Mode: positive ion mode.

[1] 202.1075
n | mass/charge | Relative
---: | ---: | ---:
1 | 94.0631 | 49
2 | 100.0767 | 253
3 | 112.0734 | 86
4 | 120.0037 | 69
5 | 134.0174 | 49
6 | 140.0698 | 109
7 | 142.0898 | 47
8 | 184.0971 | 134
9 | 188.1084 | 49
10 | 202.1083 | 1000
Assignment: Ion C9H16NO4+, likely [M+H]+ of C9H15NO4; structure open. RT 34 s.

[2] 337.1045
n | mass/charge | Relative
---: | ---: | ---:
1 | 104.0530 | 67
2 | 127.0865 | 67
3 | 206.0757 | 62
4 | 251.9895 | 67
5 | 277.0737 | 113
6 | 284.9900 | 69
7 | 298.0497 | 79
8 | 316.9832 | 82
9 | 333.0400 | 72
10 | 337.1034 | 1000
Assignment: Tentative composition C18H18NaO5+. This ion alone may not settle the call. RT 35 s.

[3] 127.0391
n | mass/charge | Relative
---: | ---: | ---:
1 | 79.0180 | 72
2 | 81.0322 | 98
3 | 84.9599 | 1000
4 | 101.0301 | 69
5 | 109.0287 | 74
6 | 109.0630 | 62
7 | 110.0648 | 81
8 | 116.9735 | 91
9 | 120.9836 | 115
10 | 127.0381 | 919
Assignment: Likely inorganic or metal-containing ion. RT 38 s.

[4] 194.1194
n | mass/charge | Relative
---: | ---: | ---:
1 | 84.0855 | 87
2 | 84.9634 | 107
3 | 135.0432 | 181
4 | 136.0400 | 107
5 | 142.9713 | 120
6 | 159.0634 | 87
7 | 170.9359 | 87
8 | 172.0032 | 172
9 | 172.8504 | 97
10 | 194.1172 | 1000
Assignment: Tentative composition C11H16NO2+. This scan alone may not settle the call. RT 39 s.

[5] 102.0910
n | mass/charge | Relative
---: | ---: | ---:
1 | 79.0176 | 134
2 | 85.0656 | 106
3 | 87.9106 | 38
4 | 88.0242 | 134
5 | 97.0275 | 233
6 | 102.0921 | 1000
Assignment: Ion formula C5H12NO+; adduct and structure open. This scan alone may not settle the call. RT 44 s.

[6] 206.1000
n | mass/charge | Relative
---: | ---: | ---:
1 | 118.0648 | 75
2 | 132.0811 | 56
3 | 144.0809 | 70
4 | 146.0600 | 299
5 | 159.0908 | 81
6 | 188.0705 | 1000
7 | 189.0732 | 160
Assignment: By mass alone: 144.0809 C10H10N+, 132.0811 C9H10N+, 118.0648 C8H8N+. No formula scored well. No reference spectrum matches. RT 58 s.

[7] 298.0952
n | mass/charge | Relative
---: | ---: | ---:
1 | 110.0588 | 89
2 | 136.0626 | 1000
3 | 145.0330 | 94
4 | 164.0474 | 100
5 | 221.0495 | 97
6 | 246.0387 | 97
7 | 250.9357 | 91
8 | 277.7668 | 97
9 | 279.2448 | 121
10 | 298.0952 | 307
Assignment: [M+H]+ of C11H15N5O3S; a weak lead is 5'-methylthioadenosine, CSCC1OC(n2cnc3c(N)ncnc32)C(O)C1O or something close to it. This scan alone may not settle the call. RT 66 s.
Possible structures for C11H15N5O3S [M+H]+ (probability): 5'-methylthioadenosine, CSCC1OC(n2cnc3c(N)ncnc32)C(O)C1O 27%; CSC1C(O)C(CO)OC1n1cnc2c(N)ncnc21 6%; none of these 67%
Peaks: 136.0626 C5H6N5+; 145.0330 C6H9O2S+; 221.0495 C9H9N4OS+; 298.0952 C11H16N5O3S+ precursor

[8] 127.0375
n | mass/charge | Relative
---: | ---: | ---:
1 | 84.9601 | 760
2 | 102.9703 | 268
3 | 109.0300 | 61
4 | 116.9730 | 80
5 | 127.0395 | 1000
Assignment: Likely inorganic or metal-containing ion. RT 78 s.

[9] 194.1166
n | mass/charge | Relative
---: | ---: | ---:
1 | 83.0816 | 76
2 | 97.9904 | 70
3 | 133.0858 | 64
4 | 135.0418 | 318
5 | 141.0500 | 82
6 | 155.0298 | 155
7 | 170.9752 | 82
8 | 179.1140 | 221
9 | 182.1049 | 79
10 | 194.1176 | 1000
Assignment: Tentative composition C11H16NO2+. This scan alone may not settle the call. RT 80 s.

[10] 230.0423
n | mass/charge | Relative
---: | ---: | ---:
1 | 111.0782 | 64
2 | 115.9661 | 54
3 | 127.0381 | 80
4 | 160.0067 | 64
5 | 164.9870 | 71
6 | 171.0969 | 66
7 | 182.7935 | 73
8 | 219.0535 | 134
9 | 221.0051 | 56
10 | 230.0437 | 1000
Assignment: Tentative composition C10H9NNaO4+. This ion alone may not settle the call. RT 94 s.

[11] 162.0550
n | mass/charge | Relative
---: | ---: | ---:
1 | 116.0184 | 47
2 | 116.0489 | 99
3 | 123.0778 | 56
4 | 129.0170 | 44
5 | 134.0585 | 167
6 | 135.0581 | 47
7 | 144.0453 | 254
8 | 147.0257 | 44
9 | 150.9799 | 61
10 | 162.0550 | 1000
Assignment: Ion formula C9H8NO2+; adduct and structure open. May be an in-source fragment. RT 94 s.

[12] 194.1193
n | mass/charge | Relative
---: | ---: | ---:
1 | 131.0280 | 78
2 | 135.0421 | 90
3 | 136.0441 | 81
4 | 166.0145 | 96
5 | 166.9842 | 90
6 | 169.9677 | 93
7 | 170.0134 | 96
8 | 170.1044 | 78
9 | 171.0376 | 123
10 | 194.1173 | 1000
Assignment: Ion formula C11H16NO2+; adduct and structure open. This scan alone may not settle the call. RT 100 s.

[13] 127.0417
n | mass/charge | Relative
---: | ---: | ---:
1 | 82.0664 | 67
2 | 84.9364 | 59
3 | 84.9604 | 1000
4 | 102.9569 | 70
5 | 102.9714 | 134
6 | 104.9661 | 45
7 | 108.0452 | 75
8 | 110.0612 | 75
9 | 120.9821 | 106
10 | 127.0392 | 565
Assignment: No formula scored well. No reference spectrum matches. RT 105 s.

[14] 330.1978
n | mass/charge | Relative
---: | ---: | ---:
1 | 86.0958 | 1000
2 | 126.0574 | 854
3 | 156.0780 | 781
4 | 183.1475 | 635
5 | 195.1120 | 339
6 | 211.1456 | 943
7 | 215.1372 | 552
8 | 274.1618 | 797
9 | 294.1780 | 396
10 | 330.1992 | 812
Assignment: Mass differences fit 2 H2O to 294.1780. By mass alone: 86.0958 C5H12N+. No formula scored well. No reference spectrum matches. RT 118 s.

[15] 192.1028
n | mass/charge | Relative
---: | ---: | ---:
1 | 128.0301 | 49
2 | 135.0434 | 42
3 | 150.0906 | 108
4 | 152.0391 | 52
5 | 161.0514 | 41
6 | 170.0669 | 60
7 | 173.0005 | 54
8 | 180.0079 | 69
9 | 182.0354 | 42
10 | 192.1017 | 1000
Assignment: Ion formula C11H14NO2+; adduct and structure open. This scan alone may not settle the call. RT 125 s.

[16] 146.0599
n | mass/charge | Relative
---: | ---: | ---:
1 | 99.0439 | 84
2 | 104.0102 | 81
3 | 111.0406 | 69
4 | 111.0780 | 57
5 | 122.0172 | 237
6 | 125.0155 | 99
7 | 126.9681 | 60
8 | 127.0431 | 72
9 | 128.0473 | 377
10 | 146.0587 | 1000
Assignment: Ion formula C9H8NO+; adduct and structure open. RT 130 s.

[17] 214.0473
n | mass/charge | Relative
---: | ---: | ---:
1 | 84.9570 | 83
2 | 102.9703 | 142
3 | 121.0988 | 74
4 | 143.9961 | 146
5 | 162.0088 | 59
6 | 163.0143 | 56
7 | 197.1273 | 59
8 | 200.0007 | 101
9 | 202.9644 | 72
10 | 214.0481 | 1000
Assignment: Tentative composition C10H9NNaO3+. This ion alone may not settle the call. RT 131 s.

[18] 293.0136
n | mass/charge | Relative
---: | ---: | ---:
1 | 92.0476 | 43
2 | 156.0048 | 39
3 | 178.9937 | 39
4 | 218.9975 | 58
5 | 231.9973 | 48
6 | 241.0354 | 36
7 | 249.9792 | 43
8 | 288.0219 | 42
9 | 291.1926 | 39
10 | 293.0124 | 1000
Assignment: Tentative composition C9H10N4NaO2S2+. This scan alone may not settle the call. RT 134 s.

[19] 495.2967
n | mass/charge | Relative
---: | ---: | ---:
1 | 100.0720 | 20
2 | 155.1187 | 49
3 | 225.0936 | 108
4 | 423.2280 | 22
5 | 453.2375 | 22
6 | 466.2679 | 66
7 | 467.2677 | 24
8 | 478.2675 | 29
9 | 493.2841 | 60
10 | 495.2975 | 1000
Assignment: Ion formula C28H39N4O4+; adduct and structure open. This scan alone may not settle the call. RT 140 s.

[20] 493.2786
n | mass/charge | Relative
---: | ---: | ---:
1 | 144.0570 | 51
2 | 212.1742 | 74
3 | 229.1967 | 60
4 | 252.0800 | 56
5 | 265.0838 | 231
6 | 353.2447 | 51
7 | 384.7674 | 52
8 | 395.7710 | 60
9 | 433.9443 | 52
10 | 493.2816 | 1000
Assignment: Tentative composition C28H37N4O4+. This scan alone may not settle the call. RT 147 s.

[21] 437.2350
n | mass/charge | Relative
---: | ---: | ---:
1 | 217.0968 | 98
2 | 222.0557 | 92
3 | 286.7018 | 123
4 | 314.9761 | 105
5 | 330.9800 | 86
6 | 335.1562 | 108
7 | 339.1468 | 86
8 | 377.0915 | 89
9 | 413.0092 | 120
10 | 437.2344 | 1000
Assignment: Tentative composition C18H38NaO10+. This ion alone may not settle the call. RT 148 s.

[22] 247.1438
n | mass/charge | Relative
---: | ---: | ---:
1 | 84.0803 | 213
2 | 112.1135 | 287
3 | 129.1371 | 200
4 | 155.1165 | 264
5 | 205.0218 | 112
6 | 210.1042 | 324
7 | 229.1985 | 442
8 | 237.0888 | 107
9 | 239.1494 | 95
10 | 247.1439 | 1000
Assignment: Tentative composition C14H19N2O2+. This scan alone may not settle the call. RT 150 s.

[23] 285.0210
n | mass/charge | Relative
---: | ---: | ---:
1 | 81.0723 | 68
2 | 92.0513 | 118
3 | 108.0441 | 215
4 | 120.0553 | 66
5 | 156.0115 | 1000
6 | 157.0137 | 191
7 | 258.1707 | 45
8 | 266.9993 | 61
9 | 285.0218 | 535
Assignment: [M+H]+ of C10H9ClN4O2S; best candidate, uncertain: Sulfachloropyridazine, Nc1ccc(S(=O)(=O)Nc2ccc(Cl)nn2)cc1. Class: Benzene and substituted derivatives. This scan alone may not settle the call. RT 152 s.
Possible structures for C10H9ClN4O2S [M+H]+ (probability): Sulfachloropyridazine, Nc1ccc(S(=O)(=O)Nc2ccc(Cl)nn2)cc1 52%; Sulfaclozine, Nc1ccc(S(=O)(=O)Nc2cncc(Cl)n2)cc1 34%; sulfachlorpyrazine, Nc1ccc(S(=O)(=O)Nc2cnc(Cl)cn2)cc1 3%; none of these 11%
Peaks: 108.0441 C6H6NO+; 120.0553 C6H6N3+; 156.0115 C6H6NO2S+; 285.0218 C10H10ClN4O2S+ precursor

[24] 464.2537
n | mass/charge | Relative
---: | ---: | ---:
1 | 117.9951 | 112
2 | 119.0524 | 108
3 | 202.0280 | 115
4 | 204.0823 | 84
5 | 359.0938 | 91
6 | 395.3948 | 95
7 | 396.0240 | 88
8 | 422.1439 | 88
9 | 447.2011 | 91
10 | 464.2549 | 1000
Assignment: Ion formula C25H35N3NaO4+; adduct and structure open. This ion alone may not settle the call. RT 156 s.

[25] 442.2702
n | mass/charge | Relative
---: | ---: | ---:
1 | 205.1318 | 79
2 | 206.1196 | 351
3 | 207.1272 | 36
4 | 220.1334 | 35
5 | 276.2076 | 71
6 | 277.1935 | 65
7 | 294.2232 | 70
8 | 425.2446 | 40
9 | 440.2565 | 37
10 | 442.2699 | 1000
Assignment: Ion C25H36N3O4+, likely [M+H]+ of C25H35N3O4; structure open. RT 156 s.

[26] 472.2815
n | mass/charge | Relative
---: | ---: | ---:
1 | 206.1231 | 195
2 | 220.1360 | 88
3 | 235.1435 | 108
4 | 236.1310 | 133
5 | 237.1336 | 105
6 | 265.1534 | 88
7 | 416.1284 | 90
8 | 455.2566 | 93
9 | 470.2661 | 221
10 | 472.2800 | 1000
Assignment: Tentative composition C26H38N3O5+. This scan alone may not settle the call. RT 159 s.

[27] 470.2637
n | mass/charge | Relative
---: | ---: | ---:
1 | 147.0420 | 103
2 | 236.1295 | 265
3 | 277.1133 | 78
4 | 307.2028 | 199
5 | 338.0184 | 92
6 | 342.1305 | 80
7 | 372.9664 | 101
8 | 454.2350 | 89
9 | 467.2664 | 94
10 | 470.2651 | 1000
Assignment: Tentative composition C26H36N3O5+. This scan alone may not settle the call. RT 164 s.

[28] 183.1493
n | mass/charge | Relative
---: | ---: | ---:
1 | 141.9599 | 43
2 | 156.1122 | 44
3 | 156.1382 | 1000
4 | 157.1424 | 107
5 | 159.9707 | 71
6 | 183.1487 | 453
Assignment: Ion C10H19N2O+, likely [M+H]+ of C10H18N2O; structure open. This scan alone may not settle the call. RT 181 s.
Peaks: 156.1382 C9H18NO+; 183.1487 C10H19N2O+ precursor

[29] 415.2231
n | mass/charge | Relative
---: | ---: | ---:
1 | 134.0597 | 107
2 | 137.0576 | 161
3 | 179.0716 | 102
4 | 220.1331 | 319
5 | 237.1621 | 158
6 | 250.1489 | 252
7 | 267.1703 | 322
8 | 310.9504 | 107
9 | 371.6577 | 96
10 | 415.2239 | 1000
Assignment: Tentative composition C23H31N2O5+. RT 183 s.

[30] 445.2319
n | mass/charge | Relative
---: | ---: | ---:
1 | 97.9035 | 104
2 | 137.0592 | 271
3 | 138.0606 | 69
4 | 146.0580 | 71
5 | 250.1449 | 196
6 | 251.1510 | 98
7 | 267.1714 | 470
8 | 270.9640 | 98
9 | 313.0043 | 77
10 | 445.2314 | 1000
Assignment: Ion C24H33N2O6+, likely [M+H]+ of C24H32N2O6; structure open. This scan alone may not settle the call. RT 186 s.
Possible structures for C24H32N2O6 [M+H]+ (probability): JBIR-94, COc1cc(CCC(=O)NCCCCNC(=O)CCc2ccc(O)c(OC)c2)ccc1O 32%; none of these 68%
Peaks: 137.0592 C8H9O2+; 250.1449 C14H20NO3+; 267.1714 C14H23N2O3+; 445.2314 C24H33N2O6+ precursor

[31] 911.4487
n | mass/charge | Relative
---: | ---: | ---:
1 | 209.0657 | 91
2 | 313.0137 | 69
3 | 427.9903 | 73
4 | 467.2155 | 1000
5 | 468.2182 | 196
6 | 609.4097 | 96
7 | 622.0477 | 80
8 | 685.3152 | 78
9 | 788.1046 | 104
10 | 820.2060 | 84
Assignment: [2M+Na]+ of C24H32N2O6; best candidate, uncertain: JBIR-94, COc1cc(CCC(=O)NCCCCNC(=O)CCc2ccc(O)c(OC)c2)ccc1O. Class: Phenols. This ion alone may not settle the call. RT 187 s.

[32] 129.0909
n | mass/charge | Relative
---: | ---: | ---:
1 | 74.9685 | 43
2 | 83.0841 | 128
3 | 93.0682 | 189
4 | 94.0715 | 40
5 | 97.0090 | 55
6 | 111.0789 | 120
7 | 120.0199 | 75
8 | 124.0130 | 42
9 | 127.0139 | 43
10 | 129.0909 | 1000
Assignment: Ion C7H13O2+, likely [M+H]+ of C7H12O2; structure open. RT 194 s.

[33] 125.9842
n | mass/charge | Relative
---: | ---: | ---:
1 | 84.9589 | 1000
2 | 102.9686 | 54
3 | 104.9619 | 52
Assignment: Probably not a sample metabolite as such: calcium adduct ion, CaC3H4NO2+. RT 207 s.

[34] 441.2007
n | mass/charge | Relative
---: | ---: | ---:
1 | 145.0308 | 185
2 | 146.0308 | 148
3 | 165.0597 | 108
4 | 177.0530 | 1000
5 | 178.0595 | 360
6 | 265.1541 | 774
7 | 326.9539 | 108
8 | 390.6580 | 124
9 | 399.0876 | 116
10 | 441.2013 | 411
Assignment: Tentative composition C24H29N2O6+. RT 209 s.

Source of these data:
Sample origin: Homo sapiens
Mass spectrometer: impact
Method: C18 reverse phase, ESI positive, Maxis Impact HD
Time: day 12
Clinical group: healthy
Extract: ethanol-water (9:1)
Material: feces
Data set: Malawi Legume Study
Tags: Stool, metabolomics
